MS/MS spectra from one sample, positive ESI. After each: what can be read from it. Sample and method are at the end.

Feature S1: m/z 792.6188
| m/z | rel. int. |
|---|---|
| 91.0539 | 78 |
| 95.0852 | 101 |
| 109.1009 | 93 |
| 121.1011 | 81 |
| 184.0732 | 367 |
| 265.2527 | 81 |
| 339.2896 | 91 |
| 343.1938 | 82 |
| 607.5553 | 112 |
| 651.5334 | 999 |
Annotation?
Fragments with one fitting formula: 121.1011 C9H13+, 109.1009 C8H13+, 95.0852 C7H11+, 91.0539 C7H7+. Retention 20.1 min.

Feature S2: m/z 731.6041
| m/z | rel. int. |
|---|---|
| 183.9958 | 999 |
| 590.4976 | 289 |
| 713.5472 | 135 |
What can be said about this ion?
Ion formula probably C41H84N2O6P+. A better scan would help confirm this. Retention 20.4 min.

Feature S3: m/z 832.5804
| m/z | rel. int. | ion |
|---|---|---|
| 146.9818 | 489 | C2H5NaO4P+ |
| 341.3054 | 87 | C21H41O3+ |
| 469.2692 | 20 |  |
| 489.2374 | 50 | C25H39NaO6P+ |
| 627.5344 | 155 |  |
| 649.5165 | 999 |  |
| 773.5089 | 144 | C43H75NaO8P+ (loss of C3H9N) |
| 832.5818 | 37 | C46H84NNaO8P+ (precursor) |
Identity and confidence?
Tentatively the lipid PC 38:4 (C46H84NO8P, [M+Na]+). Retention 20.5 min.

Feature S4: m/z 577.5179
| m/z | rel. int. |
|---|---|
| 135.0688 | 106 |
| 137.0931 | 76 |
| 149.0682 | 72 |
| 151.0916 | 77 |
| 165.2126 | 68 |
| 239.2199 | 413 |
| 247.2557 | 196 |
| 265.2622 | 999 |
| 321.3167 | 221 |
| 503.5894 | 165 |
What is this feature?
Ion formula C37H69O4+; adduct and structure open. A better scan would help confirm this. Retention 20.7 min.

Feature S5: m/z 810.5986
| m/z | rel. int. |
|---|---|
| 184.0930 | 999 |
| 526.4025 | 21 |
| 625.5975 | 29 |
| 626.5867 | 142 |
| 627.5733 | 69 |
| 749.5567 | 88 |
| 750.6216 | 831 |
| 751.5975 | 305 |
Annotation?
Ion formula probably C46H85NO8P+. A better scan would help confirm this. Retention 20.7 min.

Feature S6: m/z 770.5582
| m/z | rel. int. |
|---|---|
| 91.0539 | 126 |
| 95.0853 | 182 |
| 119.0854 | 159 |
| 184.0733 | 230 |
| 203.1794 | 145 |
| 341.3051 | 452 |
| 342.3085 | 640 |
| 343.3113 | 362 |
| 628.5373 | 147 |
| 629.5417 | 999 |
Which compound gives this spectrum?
Neutral losses: C2H8NO4P to 629.5417. Fragments with one fitting formula: 119.0854 C9H11+, 95.0853 C7H11+, 91.0539 C7H7+. Retention 20.9 min.

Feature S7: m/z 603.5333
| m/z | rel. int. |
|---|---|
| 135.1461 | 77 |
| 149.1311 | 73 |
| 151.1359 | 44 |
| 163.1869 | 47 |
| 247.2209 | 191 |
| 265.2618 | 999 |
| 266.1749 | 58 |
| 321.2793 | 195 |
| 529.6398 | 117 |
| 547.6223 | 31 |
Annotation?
Ion formula C39H71O4+; adduct and structure open. A better scan would help confirm this. Much of the strong signal is not assigned to this ion. Retention 20.9 min.

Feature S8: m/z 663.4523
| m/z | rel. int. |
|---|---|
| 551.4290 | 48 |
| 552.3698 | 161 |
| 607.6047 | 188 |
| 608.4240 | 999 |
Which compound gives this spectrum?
Ion formula C42H64O4P+; adduct and structure open. A better scan would help confirm this. Retention 21.0 min.

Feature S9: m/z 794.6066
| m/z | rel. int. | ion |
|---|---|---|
| 184.0304 | 999 |  |
| 264.2136 | 91 |  |
| 526.3268 | 129 |  |
| 614.6144 | 173 |  |
| 632.6255 | 67 |  |
| 653.5615 | 627 | C40H78O4P+ (loss of C6H7NO3) |
| 734.5439 | 129 |  |
| 735.5268 | 102 |  |
| 750.5317 | 97 |  |
| 751.4584 | 102 |  |
What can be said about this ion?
Ion formula probably C46H85NO7P+. A better scan would help confirm this. Retention 21.4 min.

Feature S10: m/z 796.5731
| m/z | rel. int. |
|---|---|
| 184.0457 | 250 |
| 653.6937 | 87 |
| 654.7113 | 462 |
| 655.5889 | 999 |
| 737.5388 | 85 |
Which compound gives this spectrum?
Ion formula probably C45H81NO8P+. What was isolated is the M+2 isotope of that ion. Retention 21.6 min.

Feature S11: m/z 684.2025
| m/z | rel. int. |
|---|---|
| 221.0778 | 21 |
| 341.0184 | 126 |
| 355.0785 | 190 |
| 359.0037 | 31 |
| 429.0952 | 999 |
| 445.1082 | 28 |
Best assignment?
Likely siloxane background ion. A better scan would help confirm this. Retention 21.7 min.

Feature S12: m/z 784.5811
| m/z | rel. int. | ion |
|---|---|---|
| 146.9818 | 999 | C2H5NaO4P+ |
| 239.2370 | 20 |  |
| 441.2373 | 52 | C21H39NaO6P+ |
| 469.2681 | 20 |  |
| 579.5341 | 501 |  |
| 601.5162 | 607 | C37H70NaO4+ (loss of C5H14NO4P) |
| 725.5091 | 261 | C39H75NaO8P+ (loss of C3H9N) |
| 784.5823 | 116 | C42H84NNaO8P+ (precursor) |
Identity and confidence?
Ion formula probably C42H84NNaO8P+. Retention 21.8 min.

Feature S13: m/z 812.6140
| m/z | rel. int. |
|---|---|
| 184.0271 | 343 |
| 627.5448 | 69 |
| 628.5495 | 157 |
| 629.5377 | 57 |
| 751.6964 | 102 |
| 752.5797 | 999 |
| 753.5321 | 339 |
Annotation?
Ion formula probably C46H87NO8P+. A better scan would help confirm this. Much of the strong signal is not assigned to this ion. Retention 21.8 min.

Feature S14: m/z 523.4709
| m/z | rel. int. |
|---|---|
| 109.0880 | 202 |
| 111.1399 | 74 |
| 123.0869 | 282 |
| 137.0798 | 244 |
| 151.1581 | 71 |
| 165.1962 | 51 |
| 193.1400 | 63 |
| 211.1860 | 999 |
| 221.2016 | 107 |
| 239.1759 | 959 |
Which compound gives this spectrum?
Ion formula C33H63O4+; adduct and structure open. A better scan would help confirm this. Retention 21.9 min.

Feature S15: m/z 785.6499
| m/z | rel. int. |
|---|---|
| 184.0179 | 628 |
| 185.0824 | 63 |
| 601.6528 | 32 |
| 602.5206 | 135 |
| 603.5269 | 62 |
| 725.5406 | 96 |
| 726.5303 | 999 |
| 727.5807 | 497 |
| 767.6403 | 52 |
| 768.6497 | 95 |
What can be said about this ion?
Ion formula C45H90N2O6P+; adduct and structure open. A better scan would help confirm this. Retention 21.9 min.

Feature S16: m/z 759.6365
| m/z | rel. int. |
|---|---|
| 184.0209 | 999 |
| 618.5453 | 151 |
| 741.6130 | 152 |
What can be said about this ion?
Ion formula probably C43H88N2O6P+. A better scan would help confirm this. Much of the strong signal is not assigned to this ion. Retention 21.9 min.

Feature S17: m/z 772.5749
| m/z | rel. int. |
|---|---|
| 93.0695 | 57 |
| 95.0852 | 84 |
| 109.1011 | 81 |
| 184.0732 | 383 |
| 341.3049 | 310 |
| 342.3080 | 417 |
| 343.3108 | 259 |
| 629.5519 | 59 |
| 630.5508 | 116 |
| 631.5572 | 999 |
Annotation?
Ion formula probably C43H81NO8P+. What was isolated is the M+2 isotope of that ion. Retention 22.1 min.

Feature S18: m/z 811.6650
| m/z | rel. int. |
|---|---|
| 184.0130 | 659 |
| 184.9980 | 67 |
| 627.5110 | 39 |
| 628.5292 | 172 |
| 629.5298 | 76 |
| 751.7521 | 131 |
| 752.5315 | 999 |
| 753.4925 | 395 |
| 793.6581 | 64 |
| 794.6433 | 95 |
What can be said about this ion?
Ion formula probably C47H92N2O6P+. A better scan would help confirm this. Much of the strong signal is not assigned to this ion. Retention 22.1 min.

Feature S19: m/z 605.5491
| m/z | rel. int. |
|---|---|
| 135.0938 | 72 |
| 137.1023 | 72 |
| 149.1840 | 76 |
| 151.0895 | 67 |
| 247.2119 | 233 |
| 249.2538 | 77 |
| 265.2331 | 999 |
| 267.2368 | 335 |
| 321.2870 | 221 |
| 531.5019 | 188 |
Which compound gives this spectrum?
Ion formula C39H73O4+; adduct and structure open. A better scan would help confirm this. Retention 22.2 min.

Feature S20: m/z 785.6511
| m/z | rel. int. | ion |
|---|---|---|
| 184.0400 | 999 | C11H6NO2+ |
| 643.6102 | 55 |  |
| 644.5488 | 676 |  |
| 725.4616 | 51 |  |
| 726.4938 | 48 |  |
| 741.5462 | 35 |  |
| 742.4936 | 149 |  |
| 767.6570 | 187 |  |
What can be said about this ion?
Ion formula probably C45H90N2O6P+. Retention 22.3 min.

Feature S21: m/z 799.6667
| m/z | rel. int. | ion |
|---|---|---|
| 184.0389 | 999 | C11H6NO2+ |
| 657.6190 | 37 |  |
| 658.6176 | 156 |  |
| 739.5463 | 125 |  |
| 740.5403 | 102 |  |
| 781.6863 | 214 |  |
Identity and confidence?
Likely formula C46H91N2O6P ([M+H]+, ion C46H92N2O6P+). A better scan would help confirm this. Retention 22.5 min.

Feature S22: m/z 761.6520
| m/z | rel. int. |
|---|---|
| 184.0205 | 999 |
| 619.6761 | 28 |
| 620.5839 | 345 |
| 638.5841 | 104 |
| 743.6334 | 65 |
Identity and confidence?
Ion formula probably C43H90N2O6P+. A better scan would help confirm this. Much of the strong signal is not assigned to this ion. Retention 22.5 min.

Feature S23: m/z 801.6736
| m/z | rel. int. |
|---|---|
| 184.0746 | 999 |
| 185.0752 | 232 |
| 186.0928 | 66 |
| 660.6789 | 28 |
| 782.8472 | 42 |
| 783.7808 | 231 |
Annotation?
Ion formula probably C46H92N2O6P+. What was isolated is the M+2 isotope of that ion. Retention 22.6 min.

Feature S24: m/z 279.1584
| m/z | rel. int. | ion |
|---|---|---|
| 149.0233 | 999 | C8H5O3+ (loss of C8H18O) |
| 262.1801 | 48 |  |
What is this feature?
Likely formula C16H22O4 ([M+H]+, ion C16H23O4+). Retention 22.6 min.
Structure candidates for C16H22O4 [M+H]+, most likely first: Diisobutyl phthalate, CC(C)COC(=O)c1ccccc1C(=O)OCC(C)C: 0.29; Dibutyl phthalate, CCCCOC(=O)c1ccccc1C(=O)OCCCC: 0.08; Octyl hydrogen phthalate, CCCCCCCCOC(=O)c1ccccc1C(=O)O: 0.07; MEHP, CCCCC(CC)COC(=O)c1ccccc1C(=O)O: 0.05; not listed: 0.51

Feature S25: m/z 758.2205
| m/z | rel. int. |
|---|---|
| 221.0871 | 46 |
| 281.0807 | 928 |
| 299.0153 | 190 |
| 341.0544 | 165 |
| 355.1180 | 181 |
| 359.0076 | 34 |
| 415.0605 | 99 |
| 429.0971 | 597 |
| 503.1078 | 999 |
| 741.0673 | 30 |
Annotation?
Likely siloxane background ion. A better scan would help confirm this. Retention 22.6 min.

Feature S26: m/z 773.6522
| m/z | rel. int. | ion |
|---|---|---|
| 184.0404 | 999 |  |
| 185.0703 | 139 | C11H9N2O+ |
| 632.7037 | 32 |  |
| 633.6527 | 193 | C43H85O2+ (loss of CH5N2O4P) |
| 755.6462 | 33 |  |
| 756.6980 | 142 |  |
Identity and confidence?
Likely the lipid SM 39:1;O2 (C44H89N2O6P, [M+H]+). Retention 22.6 min.

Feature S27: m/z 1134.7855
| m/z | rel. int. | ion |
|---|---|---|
| 612.6138 | 53 |  |
| 629.7100 | 77 |  |
| 630.6384 | 690 |  |
| 647.7213 | 57 |  |
| 648.6662 | 166 | C43H86NO2+ |
| 792.7331 | 112 | C54H96O3+• |
| 954.6963 | 165 | C54H98O13+• |
| 971.9881 | 106 |  |
| 972.8336 | 151 |  |
| 1116.7803 | 999 | C60H110NO17+ (loss of H2O) |
Best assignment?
Ion formula probably C60H112NO18+. Retention 22.6 min.

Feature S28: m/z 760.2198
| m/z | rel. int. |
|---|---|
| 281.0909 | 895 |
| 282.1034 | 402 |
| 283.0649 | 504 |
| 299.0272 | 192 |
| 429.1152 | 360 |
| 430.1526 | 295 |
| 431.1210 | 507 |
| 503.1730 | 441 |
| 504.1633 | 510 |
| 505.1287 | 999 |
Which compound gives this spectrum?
Likely siloxane background ion. A better scan would help confirm this. Retention 22.6 min.

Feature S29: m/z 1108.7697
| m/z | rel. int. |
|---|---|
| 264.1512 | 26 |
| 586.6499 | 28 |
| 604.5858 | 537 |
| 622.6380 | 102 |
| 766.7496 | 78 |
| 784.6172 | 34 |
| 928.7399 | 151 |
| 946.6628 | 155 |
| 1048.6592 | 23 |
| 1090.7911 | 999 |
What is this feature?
Ion formula probably C58H110NO18+. A better scan would help confirm this. Much of the strong signal is not assigned to this ion. Retention 22.7 min.

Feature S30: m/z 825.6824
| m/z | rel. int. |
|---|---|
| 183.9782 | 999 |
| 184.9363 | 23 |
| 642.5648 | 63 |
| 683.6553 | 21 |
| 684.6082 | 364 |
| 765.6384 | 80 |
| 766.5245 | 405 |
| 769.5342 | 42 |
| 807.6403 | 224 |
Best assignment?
Ion formula probably C48H94N2O6P+. A better scan would help confirm this. Retention 22.7 min.

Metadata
Sample origin: Homo sapiens
Mass spectrometer: LTQ Orbitrap Velos
Material: cultured cells (lipid extract)
Treatment: Zika virus infection
Method: positive ion mode lipidomics, LC-MS/MS
Time: 24 h post infection
Strain: Huh7 cell line
Study: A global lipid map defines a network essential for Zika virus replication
Tags: lipidomics, Zika virus
